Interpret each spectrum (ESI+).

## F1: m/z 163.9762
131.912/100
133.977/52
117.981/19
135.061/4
Likely inorganic or metal-containing ion. This scan alone may not settle the call. (p = 0.67). tR 17.7 min.

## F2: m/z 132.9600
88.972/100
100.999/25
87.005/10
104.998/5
Likely inorganic or metal-containing ion. This scan alone may not settle the call. (p = 0.78). tR 17.8 min.

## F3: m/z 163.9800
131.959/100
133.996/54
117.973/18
Likely inorganic or metal-containing ion. (p = 0.80). tR 18.0 min.

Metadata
Organism: Homo sapiens
Instrument: LTQ Orbitrap Velos (Thermo Scientific)
Material: maternal plasma
Study: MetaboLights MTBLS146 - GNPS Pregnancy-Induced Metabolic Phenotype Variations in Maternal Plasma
Keywords: Homo sapiens
